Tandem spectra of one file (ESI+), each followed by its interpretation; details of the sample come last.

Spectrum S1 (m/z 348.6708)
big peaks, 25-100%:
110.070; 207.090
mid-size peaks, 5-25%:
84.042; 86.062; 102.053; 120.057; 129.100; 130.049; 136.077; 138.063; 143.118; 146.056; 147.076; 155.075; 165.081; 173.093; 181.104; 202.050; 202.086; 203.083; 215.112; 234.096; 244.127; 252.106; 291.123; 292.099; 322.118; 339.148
Low-mass fragments fit 143.118 C7H15N2O+, 130.049 C5H8NO3+, 102.053 C4H8NO2+. No formula scored well. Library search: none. RT = 2.7 min

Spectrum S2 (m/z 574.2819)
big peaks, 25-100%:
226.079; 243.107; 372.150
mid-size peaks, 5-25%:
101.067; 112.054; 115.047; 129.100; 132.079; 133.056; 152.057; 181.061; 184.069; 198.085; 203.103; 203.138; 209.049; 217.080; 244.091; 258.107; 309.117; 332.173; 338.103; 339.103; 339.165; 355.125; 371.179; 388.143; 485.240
Ion formula probably C28H40N5O8+. This ion alone may not settle the call. Confidence 0.54. RT = 2.7 min.
Annotated peaks: 132.079 C9H10N+ | 184.069 C7H10N3O3+ | 198.085 C8H12N3O3+ | 203.138 C9H19N2O3+ | 209.049 C4H9N4O6+ | 217.080 C8H13N2O5+ | 226.079 C9H12N3O4+ | 244.091 C9H14N3O5+ | 258.107 C10H16N3O5+ | 309.117 C13H17N4O5+ | 338.103 C13H16N5O6+ | 355.125 C19H19N2O5+ | 388.143 C14H22N5O8+

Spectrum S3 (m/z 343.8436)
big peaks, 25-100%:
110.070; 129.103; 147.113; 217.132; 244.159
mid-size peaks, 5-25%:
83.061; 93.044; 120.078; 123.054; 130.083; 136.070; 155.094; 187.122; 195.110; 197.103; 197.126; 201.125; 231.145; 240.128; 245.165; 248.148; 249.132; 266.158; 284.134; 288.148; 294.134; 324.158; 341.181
No formula scored well. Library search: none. RT = 2.8 min

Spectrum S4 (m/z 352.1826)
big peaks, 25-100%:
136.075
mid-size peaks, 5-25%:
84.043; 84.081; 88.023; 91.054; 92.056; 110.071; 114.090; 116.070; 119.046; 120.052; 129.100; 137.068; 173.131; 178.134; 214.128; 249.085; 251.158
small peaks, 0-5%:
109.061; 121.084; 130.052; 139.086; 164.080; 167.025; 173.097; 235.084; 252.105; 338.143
Ion formula probably C17H26N3O5+. A better scan would help confirm this. Confidence 0.85. RT = 2.8 min.
Ranked candidates for C17H25N3O5 [M+H]+: CC(=O)NCCCCC(NC(=O)C(N)Cc1ccc(O)cc1)C(=O)O (in silico) 0.05 | Tyr-Val-Ala, CC(NC(=O)C(NC(=O)C(N)Cc1ccc(O)cc1)C(C)C)C(=O)O 0.04 | Tyr-Leu-Gly, CC(C)CC(NC(=O)C(N)Cc1ccc(O)cc1)C(=O)NCC(=O)O 0.04 | Tyr-Ala-Val, CC(NC(=O)C(N)Cc1ccc(O)cc1)C(=O)NC(C(=O)O)C(C)C 0.04 | Tyr-Ile-Gly, CCC(C)C(NC(=O)C(N)Cc1ccc(O)cc1)C(=O)NCC(=O)O 0.04 | something else 0.79
Annotated peaks: 84.043 C4H6NO+ | 84.081 C5H10N+ | 91.054 C7H7+ | 109.061 C2H9N2O3+ | 110.071 C5H8N3+ | 114.090 C6H12NO+ | 116.070 C5H10NO2+ | 121.084 C5H13O3+ | 129.100 C6H13N2O+ | 136.075 C8H10NO+ | 137.068 C7H9N2O+ | 139.086 C7H11N2O+ | 164.080 C8H10N3O+ | 173.131 C13H17+ | 235.084 C15H11N2O+ | 249.085 C12H13N2O4+

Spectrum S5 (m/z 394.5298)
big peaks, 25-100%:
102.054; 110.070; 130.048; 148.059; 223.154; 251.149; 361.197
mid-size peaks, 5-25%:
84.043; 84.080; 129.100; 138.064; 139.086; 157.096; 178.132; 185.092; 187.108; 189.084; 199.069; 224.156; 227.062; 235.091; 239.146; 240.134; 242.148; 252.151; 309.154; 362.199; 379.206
Low-mass fragments fit 102.054 C4H8NO2+, 84.080 C5H10N+. No formula scored well. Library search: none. RT = 2.8 min

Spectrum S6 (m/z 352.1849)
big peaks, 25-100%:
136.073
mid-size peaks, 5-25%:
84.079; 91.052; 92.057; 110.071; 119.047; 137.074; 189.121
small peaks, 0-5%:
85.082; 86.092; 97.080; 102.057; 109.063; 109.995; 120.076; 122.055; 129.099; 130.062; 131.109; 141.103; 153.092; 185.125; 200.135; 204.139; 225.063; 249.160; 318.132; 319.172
[M+H]+ of C17H25N3O5; a weak lead is Tyr-Leu-Gly, CC(C)CC(NC(=O)C(N)Cc1ccc(O)cc1)C(=O)NCC(=O)O or something close to it. Confidence 0.52. RT = 2.8 min.
Ranked candidates for C17H25N3O5 [M+H]+: Tyr-Leu-Gly, CC(C)CC(NC(=O)C(N)Cc1ccc(O)cc1)C(=O)NCC(=O)O 0.17 | Tyr-Ile-Gly, CCC(C)C(NC(=O)C(N)Cc1ccc(O)cc1)C(=O)NCC(=O)O 0.05 | something else 0.78
Annotated peaks: 84.079 C5H10N+ | 91.052 C7H7+ | 110.071 C5H8N3+ | 136.073 C8H10NO+ | 189.121 C8H17N2O3+

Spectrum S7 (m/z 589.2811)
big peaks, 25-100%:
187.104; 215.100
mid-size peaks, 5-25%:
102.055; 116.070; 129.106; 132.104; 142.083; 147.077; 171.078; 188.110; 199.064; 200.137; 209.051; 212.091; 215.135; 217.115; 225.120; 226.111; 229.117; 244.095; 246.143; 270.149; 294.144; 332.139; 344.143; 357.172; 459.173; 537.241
Ion C24H41N6O11+, likely [M+H]+ of C24H40N6O11; structure open. A better scan would help confirm this. Confidence 0.88. RT = 3.0 min.
Ranked candidates for C24H40N6O11 [M+H]+: CC(C)CC(NC(=O)C(CC(N)=O)NC(=O)C(CCC(=O)O)NC(=O)C(NC(=O)C(N)CC(=O)O)C(C)C)C(=O)O (in silico) 0.06 | CCC(C)C(NC(=O)C(CC(N)=O)NC(=O)C(CCC(=O)O)NC(=O)C(NC(=O)C(N)CC(=O)O)C(C)C)C(=O)O (in silico) 0.04 | something else 0.90
Annotated peaks: 102.055 C4H8NO2+ | 116.070 C5H10NO2+ | 200.137 C9H18N3O2+ | 217.115 C9H17N2O4+ | 225.120 C11H17N2O3+ | 226.111 C5H16N5O5+ | 244.095 C14H14NO3+ | 246.143 C10H20N3O4+ | 332.139 C8H22N5O9+ | 344.143 C14H22N3O7+

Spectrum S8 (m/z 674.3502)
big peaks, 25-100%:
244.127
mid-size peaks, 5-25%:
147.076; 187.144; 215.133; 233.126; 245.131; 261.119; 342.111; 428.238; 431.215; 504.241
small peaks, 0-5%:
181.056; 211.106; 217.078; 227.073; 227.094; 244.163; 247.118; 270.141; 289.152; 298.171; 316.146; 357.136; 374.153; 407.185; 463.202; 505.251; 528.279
Ion formula probably C32H48N7O9+. A better scan would help confirm this. Confidence 0.62. RT = 3.0 min.
Ranked candidates for C32H47N7O9 [M+H]+: CC(N)C(=O)NC(C(=O)N1CCCC1C(=O)NC(Cc1ccc(O)cc1)C(=O)N1CCCC1C(=O)NC(CCC(N)=O)C(=O)O)C(C)C 0.19 | something else 0.81
Annotated peaks: 147.076 C5H11N2O3+ | 187.144 C9H19N2O2+ | 233.126 C13H17N2O2+ | 244.163 C11H22N3O3+

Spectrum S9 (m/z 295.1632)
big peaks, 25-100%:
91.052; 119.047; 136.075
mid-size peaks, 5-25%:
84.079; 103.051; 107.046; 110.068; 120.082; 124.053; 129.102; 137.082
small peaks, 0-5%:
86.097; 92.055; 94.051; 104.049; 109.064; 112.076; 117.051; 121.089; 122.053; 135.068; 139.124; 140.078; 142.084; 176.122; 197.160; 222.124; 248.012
Likely H-Tyr-Leu-OH, CC(C)CC(NC(=O)C(N)Cc1ccc(O)cc1)C(=O)O or a close isomer (C15H22N2O4, [M+H]+). Confidence 0.88. RT = 3.0 min.
Ranked candidates for C15H22N2O4 [M+H]+: H-Tyr-Leu-OH, CC(C)CC(NC(=O)C(N)Cc1ccc(O)cc1)C(=O)O 0.37 | H-Tyr-Ile-OH, CCC(C)C(NC(=O)C(N)Cc1ccc(O)cc1)C(=O)O 0.09 | something else 0.54
Annotated peaks: 84.079 C5H10N+ | 91.052 C7H7+ | 109.064 C7H9O+ | 119.047 C8H7O+ | 129.102 C6H13N2O+ | 136.075 C8H10NO+ | 142.084 C7H12NO2+

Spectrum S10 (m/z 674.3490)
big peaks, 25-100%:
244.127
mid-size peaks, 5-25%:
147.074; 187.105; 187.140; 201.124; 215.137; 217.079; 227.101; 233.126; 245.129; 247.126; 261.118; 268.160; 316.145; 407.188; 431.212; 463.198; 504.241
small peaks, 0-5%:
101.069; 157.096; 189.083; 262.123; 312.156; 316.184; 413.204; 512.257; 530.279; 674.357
Ion C32H48N7O9+, likely [M+H]+ of C32H47N7O9; structure open. Confidence 0.77. RT = 3.0 min.
Ranked candidates for C32H47N7O9 [M+H]+: CC(N)C(=O)NC(C(=O)N1CCCC1C(=O)NC(Cc1ccc(O)cc1)C(=O)N1CCCC1C(=O)NC(CCC(N)=O)C(=O)O)C(C)C 0.14 | something else 0.86
Annotated peaks: 147.074 C5H11N2O3+ | 187.105 C8H15N2O3+ | 215.137 C10H19N2O3+ | 233.126 C13H17N2O2+ | 268.160 C8H22N5O5+

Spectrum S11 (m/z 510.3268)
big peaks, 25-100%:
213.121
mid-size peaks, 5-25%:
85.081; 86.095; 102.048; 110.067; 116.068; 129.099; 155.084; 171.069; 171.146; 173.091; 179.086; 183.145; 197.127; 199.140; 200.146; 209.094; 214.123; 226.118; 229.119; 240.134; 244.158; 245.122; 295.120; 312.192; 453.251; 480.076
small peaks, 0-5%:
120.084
Likely CC(C)C(N)C(=O)NC(C(=O)NC(C(=O)N1CCCC1C(=O)N1CCCC1C(=O)O)C(C)C)C(C)C or a close isomer (C25H43N5O6, [M+H]+). A better scan would help confirm this. Confidence 0.73. RT = 3.0 min.
Ranked candidates for C25H43N5O6 [M+H]+: CC(C)C(N)C(=O)NC(C(=O)NC(C(=O)N1CCCC1C(=O)N1CCCC1C(=O)O)C(C)C)C(C)C 0.73 | something else 0.27
Annotated peaks: 86.095 C5H12N+ | 155.084 C12H11+ | 173.091 C7H13N2O3+ | 197.127 C10H17N2O2+ | 209.094 C15H13O+ | 213.121 C10H17N2O3+ | 245.122 C9H17N4O4+

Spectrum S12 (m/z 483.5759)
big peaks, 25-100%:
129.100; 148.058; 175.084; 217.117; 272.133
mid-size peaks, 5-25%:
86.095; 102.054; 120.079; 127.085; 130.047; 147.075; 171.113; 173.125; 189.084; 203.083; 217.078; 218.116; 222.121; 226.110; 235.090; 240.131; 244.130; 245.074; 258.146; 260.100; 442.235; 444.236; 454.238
Low-mass fragments fit 102.054 C4H8NO2+, 86.095 C5H12N+. No formula scored well. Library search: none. RT = 3.1 min

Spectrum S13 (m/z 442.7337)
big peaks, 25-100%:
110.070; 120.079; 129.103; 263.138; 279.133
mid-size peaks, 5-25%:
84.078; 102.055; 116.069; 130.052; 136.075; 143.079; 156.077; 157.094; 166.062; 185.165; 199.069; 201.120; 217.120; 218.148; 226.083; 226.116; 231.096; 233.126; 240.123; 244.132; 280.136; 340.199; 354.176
Low-mass fragments fit 116.069 C5H10NO2+, 102.055 C4H8NO2+. No formula scored well. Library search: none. RT = 3.1 min

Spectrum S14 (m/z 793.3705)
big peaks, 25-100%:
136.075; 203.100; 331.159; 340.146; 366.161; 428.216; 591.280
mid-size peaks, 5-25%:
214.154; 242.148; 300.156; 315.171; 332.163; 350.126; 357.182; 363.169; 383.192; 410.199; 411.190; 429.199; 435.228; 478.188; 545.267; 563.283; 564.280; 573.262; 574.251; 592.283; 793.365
Ion formula probably C35H53N8O13+. Confidence 0.69. RT = 3.1 min.
Annotated peaks: 136.075 C8H10NO+ | 242.148 C11H20N3O3+ | 793.365 C35H53N8O13+ (precursor)

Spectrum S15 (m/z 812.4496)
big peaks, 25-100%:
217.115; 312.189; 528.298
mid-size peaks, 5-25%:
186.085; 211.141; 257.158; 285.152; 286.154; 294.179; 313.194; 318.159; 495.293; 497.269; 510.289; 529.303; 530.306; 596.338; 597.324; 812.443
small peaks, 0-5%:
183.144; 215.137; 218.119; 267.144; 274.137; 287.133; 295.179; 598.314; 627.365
Ion C36H62N9O12+, likely [M+H]+ of C36H61N9O12; structure open. Confidence 0.79. RT = 3.2 min.
Annotated peaks: 186.085 C7H12N3O3+ | 215.137 C10H19N2O3+ | 257.158 C11H21N4O3+ | 294.179 C15H24N3O3+ | 812.443 C36H62N9O12+ (precursor)

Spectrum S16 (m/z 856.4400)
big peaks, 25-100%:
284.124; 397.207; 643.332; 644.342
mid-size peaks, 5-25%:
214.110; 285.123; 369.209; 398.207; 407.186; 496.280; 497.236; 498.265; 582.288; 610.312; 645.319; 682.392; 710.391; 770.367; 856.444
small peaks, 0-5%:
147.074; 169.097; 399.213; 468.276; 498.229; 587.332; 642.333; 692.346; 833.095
Ion C37H62N9O14+, likely [M+H]+ of C37H61N9O14; structure open. A better scan would help confirm this. Confidence 0.76. RT = 3.2 min.
Annotated peaks: 147.074 C5H11N2O3+ | 169.097 C8H13N2O2+

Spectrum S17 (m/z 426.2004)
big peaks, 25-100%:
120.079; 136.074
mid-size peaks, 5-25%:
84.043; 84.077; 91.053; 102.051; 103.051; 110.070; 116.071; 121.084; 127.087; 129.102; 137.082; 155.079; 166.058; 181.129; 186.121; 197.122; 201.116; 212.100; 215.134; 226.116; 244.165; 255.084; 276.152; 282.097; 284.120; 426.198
[M+H]+ of C23H27N3O5; a weak lead is Phe-Tyr-Pro, NC(Cc1ccccc1)C(=O)NC(Cc1ccc(O)cc1)C(=O)N1CCCC1C(=O)O or something close to it. Confidence 0.56. RT = 3.2 min.
Ranked candidates for C23H27N3O5 [M+H]+: Phe-Tyr-Pro, NC(Cc1ccccc1)C(=O)NC(Cc1ccc(O)cc1)C(=O)N1CCCC1C(=O)O 0.56 | Tyr-Phe-Pro, NC(Cc1ccc(O)cc1)C(=O)NC(Cc1ccccc1)C(=O)N1CCCC1C(=O)O 0.09 | something else 0.35
Annotated peaks: 84.043 C4H6NO+ | 91.053 C7H7+ | 110.070 C5H8N3+ | 116.071 C5H10NO2+ | 120.079 C8H10N+ | 129.102 C6H13N2O+ | 136.074 C8H10NO+ | 155.079 C7H11N2O2+ | 166.058 C7H8N3O2+ | 186.121 C8H16N3O2+ | 212.100 C9H14N3O3+ | 226.116 C10H16N3O3+ | 276.152 C11H22N3O5+ | 284.120 C12H18N3O5+ | 426.198 C23H28N3O5+ (precursor)

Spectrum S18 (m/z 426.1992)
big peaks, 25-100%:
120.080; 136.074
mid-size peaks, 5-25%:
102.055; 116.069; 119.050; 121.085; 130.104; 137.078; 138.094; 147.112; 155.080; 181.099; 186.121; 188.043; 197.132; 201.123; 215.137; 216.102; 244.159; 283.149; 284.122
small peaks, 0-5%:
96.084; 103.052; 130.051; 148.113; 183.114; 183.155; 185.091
[M+H]+ of C23H27N3O5; a weak lead is Phe-Tyr-Pro, NC(Cc1ccccc1)C(=O)NC(Cc1ccc(O)cc1)C(=O)N1CCCC1C(=O)O or something close to it. Class: Carboxylic acids and derivatives. Confidence 0.57. RT = 3.2 min.
Ranked candidates for C23H27N3O5 [M+H]+: Phe-Tyr-Pro, NC(Cc1ccccc1)C(=O)NC(Cc1ccc(O)cc1)C(=O)N1CCCC1C(=O)O 0.57 | Tyr-Phe-Pro, NC(Cc1ccc(O)cc1)C(=O)NC(Cc1ccccc1)C(=O)N1CCCC1C(=O)O 0.09 | something else 0.34
Annotated peaks: 102.055 C4H8NO2+ | 103.052 C8H7+ | 116.069 C5H10NO2+ | 120.080 C8H10N+ | 136.074 C8H10NO+ | 147.112 C6H15N2O2+ | 155.080 C7H11N2O2+ | 181.099 C14H13+ | 185.091 C8H13N2O3+ | 186.121 C8H16N3O2+ | 188.043 C9H6N3O2+ | 197.132 C15H17+ | 201.123 C9H17N2O3+ | 215.137 C10H19N2O3+ | 216.102 C13H14NO2+ | 283.149 C15H23O5+ | 284.122 C12H18N3O5+

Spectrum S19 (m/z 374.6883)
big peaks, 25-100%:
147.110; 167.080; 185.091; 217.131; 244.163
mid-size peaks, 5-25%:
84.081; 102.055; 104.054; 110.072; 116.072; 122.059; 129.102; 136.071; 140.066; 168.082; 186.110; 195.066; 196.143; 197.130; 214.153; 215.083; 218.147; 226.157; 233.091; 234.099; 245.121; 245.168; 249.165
Low-mass fragments fit 147.110 C6H15N2O2+, 129.102 C6H13N2O+, 102.055 C4H8NO2+, 84.081 C5H10N+. No formula scored well. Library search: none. RT = 3.3 min

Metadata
Species: Mus musculus
MS platform: maXis
Preparation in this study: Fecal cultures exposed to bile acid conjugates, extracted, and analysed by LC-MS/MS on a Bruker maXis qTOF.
Dose: 25 uM
Treatment: Gly-conjugated bile acid
Material: fecal culture
Method: LC-MS maXis
Data set: Fecul Cultures with Microbially Conjugated Bile Acids
Repository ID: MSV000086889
